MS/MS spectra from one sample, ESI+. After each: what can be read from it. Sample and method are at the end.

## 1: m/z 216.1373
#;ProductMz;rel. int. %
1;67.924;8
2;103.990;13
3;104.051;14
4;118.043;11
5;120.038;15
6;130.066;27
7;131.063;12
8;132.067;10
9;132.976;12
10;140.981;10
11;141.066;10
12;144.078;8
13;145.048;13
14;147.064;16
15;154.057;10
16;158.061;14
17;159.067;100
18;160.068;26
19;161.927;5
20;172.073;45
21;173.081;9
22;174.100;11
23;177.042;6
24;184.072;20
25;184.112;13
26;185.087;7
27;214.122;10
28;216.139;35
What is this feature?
C14H18NO+; most likely C14H17NO as [M+H]+. No structure assigned. tR 262 s.

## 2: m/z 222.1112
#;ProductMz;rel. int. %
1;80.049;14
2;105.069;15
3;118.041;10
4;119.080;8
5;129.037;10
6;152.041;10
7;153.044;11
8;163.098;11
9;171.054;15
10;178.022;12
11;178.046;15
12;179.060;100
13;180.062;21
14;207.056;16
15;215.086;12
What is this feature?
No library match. No confident formula. Small ions: 80.049 C5H6N+. tR 263 s.

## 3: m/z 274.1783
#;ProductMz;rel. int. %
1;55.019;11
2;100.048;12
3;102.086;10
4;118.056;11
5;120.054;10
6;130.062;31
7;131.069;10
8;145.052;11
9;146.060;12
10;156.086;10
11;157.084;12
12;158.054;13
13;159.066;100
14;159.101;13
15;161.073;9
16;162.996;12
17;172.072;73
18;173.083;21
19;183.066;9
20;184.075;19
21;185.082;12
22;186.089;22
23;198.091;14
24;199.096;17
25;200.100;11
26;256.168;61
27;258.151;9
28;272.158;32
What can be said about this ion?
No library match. No confident formula. Losses from the precursor: H2O to 256.168. Small ions: 55.019 C3H3O+. tR 285 s.

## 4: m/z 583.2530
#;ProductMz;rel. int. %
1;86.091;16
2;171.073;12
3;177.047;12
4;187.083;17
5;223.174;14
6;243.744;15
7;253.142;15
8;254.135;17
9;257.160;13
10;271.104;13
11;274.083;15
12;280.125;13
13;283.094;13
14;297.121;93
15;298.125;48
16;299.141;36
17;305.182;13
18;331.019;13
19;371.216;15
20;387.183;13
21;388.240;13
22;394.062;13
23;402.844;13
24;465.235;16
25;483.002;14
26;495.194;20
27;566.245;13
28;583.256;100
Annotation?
Tentative composition C33H35N4O6+. tR 324 s.

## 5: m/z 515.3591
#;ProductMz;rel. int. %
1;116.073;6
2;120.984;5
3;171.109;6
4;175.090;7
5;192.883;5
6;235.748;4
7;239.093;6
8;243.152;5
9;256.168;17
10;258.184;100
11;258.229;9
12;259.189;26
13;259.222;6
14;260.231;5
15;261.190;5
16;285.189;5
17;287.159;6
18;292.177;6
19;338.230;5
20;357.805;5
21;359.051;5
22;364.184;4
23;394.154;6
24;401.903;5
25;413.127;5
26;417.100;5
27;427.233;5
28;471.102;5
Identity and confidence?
Tentative composition C34H47N2O2+. This scan alone may not settle the call. tR 348 s.

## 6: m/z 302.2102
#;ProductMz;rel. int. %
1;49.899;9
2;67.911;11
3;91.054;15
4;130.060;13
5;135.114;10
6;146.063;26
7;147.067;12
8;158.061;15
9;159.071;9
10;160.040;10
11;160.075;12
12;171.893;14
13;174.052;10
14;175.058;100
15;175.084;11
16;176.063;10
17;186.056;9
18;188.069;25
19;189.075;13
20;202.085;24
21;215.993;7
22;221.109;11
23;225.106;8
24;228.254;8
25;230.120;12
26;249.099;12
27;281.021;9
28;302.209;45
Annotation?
C19H28NO2+; most likely C19H27NO2 as [M+H]+. No structure assigned. Much of the strong signal is not assigned to this ion. tR 352 s.

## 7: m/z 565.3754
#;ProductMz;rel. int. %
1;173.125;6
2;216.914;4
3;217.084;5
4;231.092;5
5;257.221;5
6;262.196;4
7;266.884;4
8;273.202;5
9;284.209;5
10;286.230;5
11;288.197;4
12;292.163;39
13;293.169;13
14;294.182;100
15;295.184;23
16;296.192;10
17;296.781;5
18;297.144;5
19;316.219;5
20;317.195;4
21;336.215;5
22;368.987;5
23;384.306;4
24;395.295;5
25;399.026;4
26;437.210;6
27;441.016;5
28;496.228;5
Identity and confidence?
Tentative composition C36H50N2NaO2+. Another ion of the same compound would help confirm this. tR 376 s.

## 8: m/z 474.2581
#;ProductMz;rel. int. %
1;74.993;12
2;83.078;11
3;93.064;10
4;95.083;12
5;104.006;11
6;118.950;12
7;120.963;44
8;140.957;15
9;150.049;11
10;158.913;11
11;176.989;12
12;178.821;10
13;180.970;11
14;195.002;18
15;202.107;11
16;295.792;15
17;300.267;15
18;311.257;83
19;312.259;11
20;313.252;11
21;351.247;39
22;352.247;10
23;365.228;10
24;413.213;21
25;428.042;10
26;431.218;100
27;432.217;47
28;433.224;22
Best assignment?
Likely the lipid LPE 16:1 (C21H42NO7P, [M+Na]+). tR 376 s.

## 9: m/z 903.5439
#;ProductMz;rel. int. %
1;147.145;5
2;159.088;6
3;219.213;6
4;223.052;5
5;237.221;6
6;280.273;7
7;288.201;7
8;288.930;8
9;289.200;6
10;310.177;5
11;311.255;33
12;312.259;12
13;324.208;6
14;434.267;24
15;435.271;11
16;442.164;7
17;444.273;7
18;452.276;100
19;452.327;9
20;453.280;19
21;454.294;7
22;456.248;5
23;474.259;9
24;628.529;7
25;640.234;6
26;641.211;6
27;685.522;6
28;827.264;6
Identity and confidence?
Tentative composition C42H85N2O14P2+. This scan alone may not settle the call. tR 377 s.

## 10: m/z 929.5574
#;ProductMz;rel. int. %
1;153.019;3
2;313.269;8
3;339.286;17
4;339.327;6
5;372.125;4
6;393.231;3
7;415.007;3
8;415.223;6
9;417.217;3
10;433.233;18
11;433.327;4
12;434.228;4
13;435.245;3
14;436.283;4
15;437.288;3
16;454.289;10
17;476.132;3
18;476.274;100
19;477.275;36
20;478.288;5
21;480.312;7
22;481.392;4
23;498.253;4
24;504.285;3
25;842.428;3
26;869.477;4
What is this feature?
Tentative composition C42H88N2NaO14P2+. tR 403 s.

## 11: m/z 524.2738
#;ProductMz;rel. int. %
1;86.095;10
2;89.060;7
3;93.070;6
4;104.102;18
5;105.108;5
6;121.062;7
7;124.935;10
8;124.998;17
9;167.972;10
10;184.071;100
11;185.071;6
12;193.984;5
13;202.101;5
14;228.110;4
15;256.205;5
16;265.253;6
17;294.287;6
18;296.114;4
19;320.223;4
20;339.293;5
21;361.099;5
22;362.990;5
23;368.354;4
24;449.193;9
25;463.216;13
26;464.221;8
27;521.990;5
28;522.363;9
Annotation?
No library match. No confident formula. Small ions: 93.070 C7H9+, 89.060 C4H9O2+. tR 413 s.

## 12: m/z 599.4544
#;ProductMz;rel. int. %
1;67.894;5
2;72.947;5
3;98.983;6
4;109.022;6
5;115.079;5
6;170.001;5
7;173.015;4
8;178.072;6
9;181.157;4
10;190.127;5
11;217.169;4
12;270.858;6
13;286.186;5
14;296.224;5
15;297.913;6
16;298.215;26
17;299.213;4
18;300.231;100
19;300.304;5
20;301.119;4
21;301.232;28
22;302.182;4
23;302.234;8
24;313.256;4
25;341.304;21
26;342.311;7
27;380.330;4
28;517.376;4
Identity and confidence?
Tentative composition C40H59N2O2+. This scan alone may not settle the call. tR 426 s.

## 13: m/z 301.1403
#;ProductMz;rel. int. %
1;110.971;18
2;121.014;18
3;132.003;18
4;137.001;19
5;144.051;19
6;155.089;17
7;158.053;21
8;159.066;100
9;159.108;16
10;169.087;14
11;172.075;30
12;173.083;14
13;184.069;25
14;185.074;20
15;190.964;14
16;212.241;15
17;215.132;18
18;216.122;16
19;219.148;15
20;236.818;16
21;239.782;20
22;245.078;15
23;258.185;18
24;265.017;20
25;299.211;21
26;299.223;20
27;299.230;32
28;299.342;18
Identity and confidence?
The ion is C16H22NaO4+. Another ion of the same compound would help confirm this. tR 439 s.

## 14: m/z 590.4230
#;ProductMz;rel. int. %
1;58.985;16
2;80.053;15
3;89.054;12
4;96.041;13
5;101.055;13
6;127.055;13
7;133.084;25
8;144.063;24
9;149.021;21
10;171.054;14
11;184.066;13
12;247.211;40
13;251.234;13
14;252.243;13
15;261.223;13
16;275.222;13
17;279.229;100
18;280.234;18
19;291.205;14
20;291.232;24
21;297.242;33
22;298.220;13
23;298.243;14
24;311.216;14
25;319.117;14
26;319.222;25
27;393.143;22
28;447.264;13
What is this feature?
Tentative composition C31H60NO9+. This scan alone may not settle the call. tR 443 s.

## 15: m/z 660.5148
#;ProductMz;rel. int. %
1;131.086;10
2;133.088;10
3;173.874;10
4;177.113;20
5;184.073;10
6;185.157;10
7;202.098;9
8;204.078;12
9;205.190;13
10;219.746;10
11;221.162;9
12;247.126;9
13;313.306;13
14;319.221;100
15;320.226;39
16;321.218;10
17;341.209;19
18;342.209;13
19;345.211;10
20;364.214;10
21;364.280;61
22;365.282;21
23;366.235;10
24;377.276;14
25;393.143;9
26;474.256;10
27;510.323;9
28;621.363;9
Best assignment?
Tentative composition C40H70NO6+. This scan alone may not settle the call. Much of the strong signal is not assigned to this ion. tR 445 s.

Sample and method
Organism listed for the study: Homo sapiens
Instrument: maXis
Preparation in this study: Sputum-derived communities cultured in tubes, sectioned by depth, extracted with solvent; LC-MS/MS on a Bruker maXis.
Material: sputum culture section
Treatment: untreated
Study: 3D WinCF Tubes
